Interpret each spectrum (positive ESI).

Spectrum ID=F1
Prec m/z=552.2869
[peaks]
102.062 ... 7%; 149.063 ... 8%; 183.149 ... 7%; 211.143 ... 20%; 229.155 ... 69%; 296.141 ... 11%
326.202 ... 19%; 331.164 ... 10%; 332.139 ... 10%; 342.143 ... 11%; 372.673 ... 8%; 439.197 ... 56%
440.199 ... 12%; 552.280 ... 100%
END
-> Ion C27H39N5NaO6+, likely [M+Na]+ of C27H39N5O6; structure open. This ion alone may not settle the call. It comes off at 168 s.

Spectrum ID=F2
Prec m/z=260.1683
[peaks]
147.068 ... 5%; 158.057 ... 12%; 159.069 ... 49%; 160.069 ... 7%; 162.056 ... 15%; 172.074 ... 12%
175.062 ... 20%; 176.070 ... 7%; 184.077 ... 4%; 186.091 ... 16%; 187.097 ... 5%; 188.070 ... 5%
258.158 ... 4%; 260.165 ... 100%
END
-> Reads as calcium adduct ion (CaC15H26N+). It comes off at 211 s.

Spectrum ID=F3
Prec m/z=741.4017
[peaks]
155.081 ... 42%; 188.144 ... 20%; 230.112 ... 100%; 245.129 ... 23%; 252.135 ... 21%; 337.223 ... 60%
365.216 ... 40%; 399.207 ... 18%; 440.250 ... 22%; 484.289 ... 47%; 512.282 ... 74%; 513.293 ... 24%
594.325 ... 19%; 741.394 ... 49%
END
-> Peaks explained: 252.135 C12H18N3O3+, 188.144 C13H18N+, 155.081 C7H11N2O2+. Tentatively CCC(C)C(NC(=O)C1CCCN1C(=O)CNC(=O)C1CCCN1C(=O)C(N)Cc1ccccc1)C(=O)N1CCCC1C(=O)NC(CC(N)=O)C(=O)O or a related isomer (C36H52N8O9, [M+H]+). It comes off at 152 s.
Possible structures for C36H52N8O9 [M+H]+ (probability): CCC(C)C(NC(=O)C1CCCN1C(=O)CNC(=O)C1CCCN1C(=O)C(N)Cc1ccccc1)C(=O)N1CCCC1C(=O)NC(CC(N)=O)C(=O)O, p=0.63; CC(C)CC(NC(=O)C1CCCN1C(=O)CNC(=O)C1CCCN1C(=O)C(N)Cc1ccccc1)C(=O)N1CCCC1C(=O)NC(CC(N)=O)C(=O)O (in silico), p=0.03; not listed, p=0.34

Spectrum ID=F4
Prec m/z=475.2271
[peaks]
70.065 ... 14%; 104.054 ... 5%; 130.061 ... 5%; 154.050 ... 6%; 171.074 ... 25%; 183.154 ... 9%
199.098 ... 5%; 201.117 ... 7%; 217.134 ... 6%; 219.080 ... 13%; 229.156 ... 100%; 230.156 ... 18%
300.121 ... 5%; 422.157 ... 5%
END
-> Ion C20H35N4O7S+, likely [M+H]+ of C20H34N4O7S; structure open. This scan alone may not settle the call. It comes off at 145 s.

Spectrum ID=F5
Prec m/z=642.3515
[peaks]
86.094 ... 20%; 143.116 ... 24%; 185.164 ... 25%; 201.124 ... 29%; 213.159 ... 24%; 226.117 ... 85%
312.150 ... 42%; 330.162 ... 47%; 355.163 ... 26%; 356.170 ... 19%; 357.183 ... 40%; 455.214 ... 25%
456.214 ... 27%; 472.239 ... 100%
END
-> Best ion formula, uncertain: C28H48N7O10+. This scan alone may not settle the call. It comes off at 141 s.

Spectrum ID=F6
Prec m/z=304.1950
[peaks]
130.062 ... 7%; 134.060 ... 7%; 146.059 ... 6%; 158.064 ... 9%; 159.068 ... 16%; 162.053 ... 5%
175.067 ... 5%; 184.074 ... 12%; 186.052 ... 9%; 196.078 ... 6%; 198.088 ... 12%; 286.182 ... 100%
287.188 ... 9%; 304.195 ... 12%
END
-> Losses from the precursor: H2O to 286.182. Assigned ions: 286.182 C18H24NO2+, 162.053 C9H8NO2+, 146.059 C9H8NO+, 134.060 C8H8NO+. Best ion formula, uncertain: C18H26NO3+. It comes off at 232 s.

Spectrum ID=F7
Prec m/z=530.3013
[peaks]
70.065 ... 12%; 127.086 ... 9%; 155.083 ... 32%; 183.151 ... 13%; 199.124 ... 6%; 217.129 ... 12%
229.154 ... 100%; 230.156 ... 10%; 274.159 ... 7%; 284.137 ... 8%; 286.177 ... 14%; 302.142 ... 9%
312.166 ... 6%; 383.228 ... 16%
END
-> Assigned ions: 229.154 C11H21N2O3+, 155.083 C7H11N2O2+. Tentatively CCC(C)C(NC(=O)C1CCCN1C(=O)CNC(=O)C1CCCN1C(=O)C(N)Cc1ccccc1)C(=O)O or a related isomer (C27H39N5O6, [M+H]+). It comes off at 149 s.
Possible structures for C27H39N5O6 [M+H]+ (probability): CCC(C)C(NC(=O)C1CCCN1C(=O)CNC(=O)C1CCCN1C(=O)C(N)Cc1ccccc1)C(=O)O, p=0.36; CC(C)CC(NC(=O)C1CCCN1C(=O)CNC(=O)C1CCCN1C(=O)C(N)Cc1ccccc1)C(=O)O (in silico), p=0.08; CCC(C)C(NC(=O)C1CCCN1C(=O)C(Cc1ccccc1)NC(=O)C1CCCN1C(=O)CN)C(=O)O, p=0.04; not listed, p=0.52

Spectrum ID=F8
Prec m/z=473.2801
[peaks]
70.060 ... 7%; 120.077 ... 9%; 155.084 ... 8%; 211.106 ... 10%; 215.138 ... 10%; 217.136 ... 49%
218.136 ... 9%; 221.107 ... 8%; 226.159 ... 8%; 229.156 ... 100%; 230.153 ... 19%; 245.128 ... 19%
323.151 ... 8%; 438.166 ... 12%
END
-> Ion C25H37N4O5+, likely [M+H]+ of C25H36N4O5; structure open. This scan alone may not settle the call. It comes off at 164 s.
Possible structures for C25H36N4O5 [M+H]+ (probability): CCC(C)C(NC(=O)C1CCCN1C(=O)C(Cc1ccccc1)NC(=O)C1CCCN1)C(=O)O (in silico), p=0.15; CC(C)CC(NC(=O)C1CCCN1C(=O)C(Cc1ccccc1)NC(=O)C1CCCN1)C(=O)O (in silico), p=0.03; not listed, p=0.82

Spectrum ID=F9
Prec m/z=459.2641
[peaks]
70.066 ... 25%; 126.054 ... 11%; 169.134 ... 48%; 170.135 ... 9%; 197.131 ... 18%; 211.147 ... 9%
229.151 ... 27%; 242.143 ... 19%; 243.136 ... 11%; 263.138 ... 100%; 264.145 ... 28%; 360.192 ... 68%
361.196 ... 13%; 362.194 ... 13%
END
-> Best ion formula, uncertain: C24H35N4O5+. This scan alone may not settle the call. It comes off at 143 s.

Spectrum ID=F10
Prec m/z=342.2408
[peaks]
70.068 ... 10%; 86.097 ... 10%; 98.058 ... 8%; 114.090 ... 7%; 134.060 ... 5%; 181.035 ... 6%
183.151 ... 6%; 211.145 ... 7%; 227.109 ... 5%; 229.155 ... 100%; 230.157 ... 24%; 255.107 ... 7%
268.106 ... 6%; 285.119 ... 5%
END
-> Fragments: 229.155 C11H21N2O3+, 211.145 C11H19N2O2+, 183.151 C10H19N2O+, 134.060 C8H8NO+, 114.090 C6H12NO+, 86.097 C5H12N+. Tentatively diprotin A, CCC(C)C(N)C(=O)N1CCCC1C(=O)NC(C(=O)O)C(C)CC or a related isomer (C17H31N3O4, [M+H]+). It comes off at 139 s.
Possible structures for C17H31N3O4 [M+H]+ (probability): diprotin A, CCC(C)C(N)C(=O)N1CCCC1C(=O)NC(C(=O)O)C(C)CC, p=0.34; Ile-Pro-Leu, CCC(C)C(N)C(=O)N1CCCC1C(=O)NC(CC(C)C)C(=O)O, p=0.05; Leu-Pro-Ile, CCC(C)C(NC(=O)C1CCCN1C(=O)C(N)CC(C)C)C(=O)O, p=0.03; not listed, p=0.58

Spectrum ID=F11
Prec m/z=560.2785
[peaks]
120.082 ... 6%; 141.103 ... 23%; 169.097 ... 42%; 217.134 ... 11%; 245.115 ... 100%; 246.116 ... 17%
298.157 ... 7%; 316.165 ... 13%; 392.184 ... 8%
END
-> Likely CC(N)C(=O)N1CCCC1C(=O)NC(Cc1ccccc1)C(=O)N1CCCC1C(=O)NC(CCC(=O)O)C(=O)O or a close isomer (C27H37N5O8, [M+H]+). It comes off at 138 s.
Possible structures for C27H37N5O8 [M+H]+ (probability): CC(N)C(=O)N1CCCC1C(=O)NC(Cc1ccccc1)C(=O)N1CCCC1C(=O)NC(CCC(=O)O)C(=O)O, p=0.78; not listed, p=0.22

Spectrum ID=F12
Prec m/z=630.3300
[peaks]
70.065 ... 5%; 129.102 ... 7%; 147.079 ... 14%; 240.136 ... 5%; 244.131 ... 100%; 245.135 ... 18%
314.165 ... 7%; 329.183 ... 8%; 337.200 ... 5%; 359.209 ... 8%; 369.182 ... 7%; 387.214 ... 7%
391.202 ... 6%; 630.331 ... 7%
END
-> Ion C30H44N7O8+, likely [M+H]+ of C30H43N7O8; structure open. This scan alone may not settle the call. It comes off at 133 s.
Possible structures for C30H43N7O8 [M+H]+ (probability): NCCCCC(NC(=O)C1CCC(=O)N1)C(=O)NC(Cc1ccccc1)C(=O)N1CCCC1C(=O)NC(CCC(N)=O)C(=O)O (in silico), p=0.13; not listed, p=0.87

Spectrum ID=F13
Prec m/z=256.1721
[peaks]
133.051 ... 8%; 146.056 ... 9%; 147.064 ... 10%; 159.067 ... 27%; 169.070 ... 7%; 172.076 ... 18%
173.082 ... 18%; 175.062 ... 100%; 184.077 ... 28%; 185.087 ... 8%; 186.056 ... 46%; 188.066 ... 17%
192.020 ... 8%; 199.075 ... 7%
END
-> Best ion formula, uncertain: C17H22NO+. This scan alone may not settle the call. Some main peaks are unassigned, so the spectrum may be mixed. It comes off at 247 s.

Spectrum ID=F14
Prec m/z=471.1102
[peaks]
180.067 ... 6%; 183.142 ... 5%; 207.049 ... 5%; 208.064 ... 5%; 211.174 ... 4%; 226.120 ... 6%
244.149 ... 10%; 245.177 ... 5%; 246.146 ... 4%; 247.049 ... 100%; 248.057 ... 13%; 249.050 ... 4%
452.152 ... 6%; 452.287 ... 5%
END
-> Composition C26H16N4NaO4+; not identified further. This scan alone may not settle the call. It comes off at 203 s.

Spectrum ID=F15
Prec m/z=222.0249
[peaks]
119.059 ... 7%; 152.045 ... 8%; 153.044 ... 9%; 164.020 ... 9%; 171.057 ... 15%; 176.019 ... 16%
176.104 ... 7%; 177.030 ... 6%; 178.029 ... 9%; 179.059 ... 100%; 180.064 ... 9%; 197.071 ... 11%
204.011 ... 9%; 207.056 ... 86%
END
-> Reads as calcium adduct ion (CaC9H12NOS+). It comes off at 201 s.

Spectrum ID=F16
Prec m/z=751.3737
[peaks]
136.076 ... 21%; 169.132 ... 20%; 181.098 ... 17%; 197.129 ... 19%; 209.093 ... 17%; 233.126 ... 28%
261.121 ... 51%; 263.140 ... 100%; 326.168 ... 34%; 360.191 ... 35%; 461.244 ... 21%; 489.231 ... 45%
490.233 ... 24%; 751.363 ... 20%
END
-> Best ion formula, uncertain: C38H51N6O10+. This scan alone may not settle the call. It comes off at 164 s.
Possible structures for C38H50N6O10 [M+H]+ (probability): CC(C)C(NC(=O)C1CCCN1C(=O)C(N)Cc1ccc(O)cc1)C(=O)NC(CCC(=O)O)C(=O)N1CCCC1C(=O)NC(Cc1ccccc1)C(=O)O, p=0.42; not listed, p=0.58

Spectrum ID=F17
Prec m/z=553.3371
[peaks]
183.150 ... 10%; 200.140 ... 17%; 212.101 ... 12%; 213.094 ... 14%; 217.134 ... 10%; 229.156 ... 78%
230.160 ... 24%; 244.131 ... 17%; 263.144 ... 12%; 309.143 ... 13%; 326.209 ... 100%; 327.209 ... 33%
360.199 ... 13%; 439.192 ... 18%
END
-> Tentatively CCC(C)C(NC(=O)C(N)CC(N)=O)C(=O)N1CCCC1C(=O)N1CCCC1C(=O)NC(CC(C)C)C(=O)O or a related isomer (C26H44N6O7, [M+H]+). This scan alone may not settle the call. It comes off at 158 s.
Possible structures for C26H44N6O7 [M+H]+ (probability): CCC(C)C(NC(=O)C(N)CC(N)=O)C(=O)N1CCCC1C(=O)N1CCCC1C(=O)NC(CC(C)C)C(=O)O, p=0.28; CCC(C)C(NC(=O)C1CCCN1C(=O)C1CCCN1C(=O)C(NC(=O)C(N)CC(N)=O)C(C)CC)C(=O)O (in silico), p=0.08; not listed, p=0.64

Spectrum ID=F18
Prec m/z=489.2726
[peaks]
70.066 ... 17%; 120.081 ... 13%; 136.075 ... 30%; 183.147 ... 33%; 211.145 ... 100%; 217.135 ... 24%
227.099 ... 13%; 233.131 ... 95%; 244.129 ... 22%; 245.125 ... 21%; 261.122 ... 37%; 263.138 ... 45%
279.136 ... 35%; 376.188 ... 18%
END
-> Tentatively CC(C)CC(N)C(=O)N1CCCC1C(=O)NC(Cc1ccc(O)cc1)C(=O)N1CCCC1C(=O)O or a related isomer (C25H36N4O6, [M+H]+). This scan alone may not settle the call. It comes off at 143 s.
Possible structures for C25H36N4O6 [M+H]+ (probability): CC(C)CC(N)C(=O)N1CCCC1C(=O)NC(Cc1ccc(O)cc1)C(=O)N1CCCC1C(=O)O, p=0.27; CCC(C)C(N)C(=O)N1CCCC1C(=O)NC(Cc1ccc(O)cc1)C(=O)N1CCCC1C(=O)O (in silico), p=0.04; not listed, p=0.69

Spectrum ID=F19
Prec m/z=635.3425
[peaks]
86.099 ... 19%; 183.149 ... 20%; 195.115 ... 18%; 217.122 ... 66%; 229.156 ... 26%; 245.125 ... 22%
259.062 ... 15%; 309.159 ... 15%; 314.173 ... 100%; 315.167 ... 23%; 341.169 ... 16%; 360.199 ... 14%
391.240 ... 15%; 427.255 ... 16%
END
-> Best ion formula, uncertain: C30H47N6O9+. This scan alone may not settle the call. It comes off at 143 s.

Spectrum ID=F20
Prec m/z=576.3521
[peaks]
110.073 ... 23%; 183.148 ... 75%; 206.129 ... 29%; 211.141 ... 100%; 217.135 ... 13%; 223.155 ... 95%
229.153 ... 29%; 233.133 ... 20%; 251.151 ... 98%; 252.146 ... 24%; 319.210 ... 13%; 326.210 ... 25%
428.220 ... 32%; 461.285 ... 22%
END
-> Ion C28H46N7O6+, likely [M+H]+ of C28H45N7O6; structure open. This scan alone may not settle the call. It comes off at 151 s.
Possible structures for C28H45N7O6 [M+H]+ (probability): CC(C)CC(NC(=O)C1CCCN1C(=O)C(CC(C)C)NC(=O)C(N)Cc1cnc[nH]1)C(=O)N1CCCC1C(=O)O, p=0.30; CCC(C)C(NC(=O)C1CCCN1C(=O)C(NC(=O)C(N)Cc1cnc[nH]1)C(C)CC)C(=O)N1CCCC1C(=O)O (in silico), p=0.03; CCC(C)C(NC(=O)C(N)Cc1cnc[nH]1)C(=O)N1CCCC1C(=O)NC(CC(C)C)C(=O)N1CCCC1C(=O)O (in silico), p=0.03; not listed, p=0.64

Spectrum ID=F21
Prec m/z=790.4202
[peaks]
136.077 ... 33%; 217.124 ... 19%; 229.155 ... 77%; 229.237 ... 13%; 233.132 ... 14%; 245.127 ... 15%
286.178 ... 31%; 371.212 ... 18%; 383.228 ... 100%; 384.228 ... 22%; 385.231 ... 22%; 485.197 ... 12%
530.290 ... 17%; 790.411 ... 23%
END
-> Main product ions: 229.155 C11H21N2O3+, 136.077 C8H10NO+. Likely CCC(C)C(NC(=O)C1CCCN1C(=O)CNC(=O)C1CCCN1C(=O)C(Cc1ccccc1)NC(=O)C1CCCN1C(=O)C(N)Cc1ccc(O)cc1)C(=O)O or a close isomer (C41H55N7O9, [M+H]+). It comes off at 182 s.
Possible structures for C41H55N7O9 [M+H]+ (probability): CCC(C)C(NC(=O)C1CCCN1C(=O)CNC(=O)C1CCCN1C(=O)C(Cc1ccccc1)NC(=O)C1CCCN1C(=O)C(N)Cc1ccc(O)cc1)C(=O)O, p=0.70; not listed, p=0.30

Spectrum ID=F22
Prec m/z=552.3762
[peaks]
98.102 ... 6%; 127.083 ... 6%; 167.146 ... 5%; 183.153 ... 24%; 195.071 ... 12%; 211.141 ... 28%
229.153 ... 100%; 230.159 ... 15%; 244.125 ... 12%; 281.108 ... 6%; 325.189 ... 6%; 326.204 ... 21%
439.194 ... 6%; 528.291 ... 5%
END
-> Fragments: 244.125 C5H18N5O6+, 229.153 C11H21N2O3+, 211.141 C6H19N4O4+, 195.071 C4H11N4O5+. Best ion formula, uncertain: C28H50N5O6+. It comes off at 172 s.
Possible structures for C28H49N5O6 [M+H]+ (probability): CCC(C)C(N)C(=O)N1CCCC1C(=O)NC(C(=O)N1CCCC1C(=O)NC(C(=O)O)C(C)CC)C(C)CC (in silico), p=0.20; not listed, p=0.80

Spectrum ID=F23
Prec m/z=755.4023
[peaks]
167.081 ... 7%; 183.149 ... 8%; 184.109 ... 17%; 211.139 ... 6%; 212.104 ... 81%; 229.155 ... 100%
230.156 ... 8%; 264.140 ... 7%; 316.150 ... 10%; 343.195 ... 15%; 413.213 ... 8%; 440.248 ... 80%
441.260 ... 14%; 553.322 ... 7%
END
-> Assigned ions: 212.104 C9H14N3O3+, 184.109 C8H14N3O2+, 183.149 C10H19N2O+, 167.081 C8H11N2O2+. Ion C33H55N8O12+, likely [M+H]+ of C33H54N8O12; structure open. It comes off at 149 s.

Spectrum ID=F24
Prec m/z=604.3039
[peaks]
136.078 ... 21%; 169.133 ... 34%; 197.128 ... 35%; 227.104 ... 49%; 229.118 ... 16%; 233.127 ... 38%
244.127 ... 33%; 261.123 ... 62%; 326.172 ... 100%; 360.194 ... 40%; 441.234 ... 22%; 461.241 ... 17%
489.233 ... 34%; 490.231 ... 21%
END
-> Ion C29H42N5O9+, likely [M+H]+ of C29H41N5O9; structure open. This scan alone may not settle the call. It comes off at 133 s.
Possible structures for C29H41N5O9 [M+H]+ (probability): beta-casochemotide-1, CC(C)C(NC(=O)C1CCCN1C(=O)C(N)Cc1ccc(O)cc1)C(=O)NC(CCC(=O)O)C(=O)N1CCCC1C(=O)O, p=0.33; not listed, p=0.67

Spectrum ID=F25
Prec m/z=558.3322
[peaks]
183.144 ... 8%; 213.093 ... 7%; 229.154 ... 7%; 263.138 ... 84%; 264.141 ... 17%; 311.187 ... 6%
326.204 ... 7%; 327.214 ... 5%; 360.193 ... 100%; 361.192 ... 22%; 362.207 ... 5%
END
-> Main product ions: 360.193 C19H26N3O4+, 263.138 C14H19N2O3+, 229.154 C11H21N2O3+, 213.093 C14H13O2+. Likely CC(C)C(N)C(=O)NC(C(=O)N1CCCC1C(=O)N1CCCC1C(=O)NC(Cc1ccccc1)C(=O)O)C(C)C or a close isomer (C29H43N5O6, [M+H]+). It comes off at 163 s.
Possible structures for C29H43N5O6 [M+H]+ (probability): CC(C)C(N)C(=O)NC(C(=O)N1CCCC1C(=O)N1CCCC1C(=O)NC(Cc1ccccc1)C(=O)O)C(C)C, p=0.75; not listed, p=0.25

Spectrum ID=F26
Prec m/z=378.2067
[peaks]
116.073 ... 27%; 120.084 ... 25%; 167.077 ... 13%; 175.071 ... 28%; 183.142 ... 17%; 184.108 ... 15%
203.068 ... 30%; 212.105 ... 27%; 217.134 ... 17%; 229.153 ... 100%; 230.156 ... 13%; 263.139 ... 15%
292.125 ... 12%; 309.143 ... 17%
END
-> Best ion formula, uncertain: C19H28N3O5+. This scan alone may not settle the call. It comes off at 153 s.

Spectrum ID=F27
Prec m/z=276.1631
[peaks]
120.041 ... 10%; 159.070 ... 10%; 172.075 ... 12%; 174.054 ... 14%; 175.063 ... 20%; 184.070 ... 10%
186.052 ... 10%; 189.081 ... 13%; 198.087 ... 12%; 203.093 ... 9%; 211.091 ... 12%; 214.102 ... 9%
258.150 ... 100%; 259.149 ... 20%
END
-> Losses from the precursor: H2O to 258.150. Best ion formula, uncertain: C16H22NO3+. This scan alone may not settle the call. It comes off at 199 s.
Possible structures for C16H21NO3 [M+H]+ (probability): 3-hydroxy-2-(1-hydroxyheptyl)-1H-quinolin-4-one, CCCCCCC(O)c1[nH]c2ccccc2c(=O)c1O, p=0.08; CCCC(O)CCCc1nc2ccccc2c(O)c1O (in silico), p=0.03; not listed, p=0.89

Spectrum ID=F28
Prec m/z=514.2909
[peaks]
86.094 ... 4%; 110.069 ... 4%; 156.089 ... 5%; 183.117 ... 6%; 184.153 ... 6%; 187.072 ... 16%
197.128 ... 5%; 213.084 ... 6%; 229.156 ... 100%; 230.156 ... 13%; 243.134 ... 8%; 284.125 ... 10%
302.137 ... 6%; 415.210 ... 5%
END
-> Ion C23H40N5O8+, likely [M+H]+ of C23H39N5O8; structure open. This scan alone may not settle the call. It comes off at 141 s.

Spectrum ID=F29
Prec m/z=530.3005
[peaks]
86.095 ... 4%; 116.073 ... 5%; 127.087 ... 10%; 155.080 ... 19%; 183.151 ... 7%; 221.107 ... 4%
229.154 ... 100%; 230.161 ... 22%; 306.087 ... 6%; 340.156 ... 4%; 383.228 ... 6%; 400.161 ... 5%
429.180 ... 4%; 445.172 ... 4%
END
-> Tentatively CCC(C)C(NC(=O)C1CCCN1C(=O)CNC(=O)C1CCCN1C(=O)C(N)Cc1ccccc1)C(=O)O or a related isomer (C27H39N5O6, [M+H]+). Class: Polypeptides. This scan alone may not settle the call. It comes off at 178 s.
Possible structures for C27H39N5O6 [M+H]+ (probability): CCC(C)C(NC(=O)C1CCCN1C(=O)CNC(=O)C1CCCN1C(=O)C(N)Cc1ccccc1)C(=O)O, p=0.29; CC(C)CC(NC(=O)C1CCCN1C(=O)CNC(=O)C1CCCN1C(=O)C(N)Cc1ccccc1)C(=O)O (in silico), p=0.07; CCC(C)C(NC(=O)C1CCCN1C(=O)C(Cc1ccccc1)NC(=O)C1CCCN1C(=O)CN)C(=O)O, p=0.03; not listed, p=0.61

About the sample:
Organism or sample type: Pseudomonas aeruginosa
Instrument: microTOF LC
Strain: PA14
Genotype: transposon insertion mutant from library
Extract: ethyl acetate/methanol
Project: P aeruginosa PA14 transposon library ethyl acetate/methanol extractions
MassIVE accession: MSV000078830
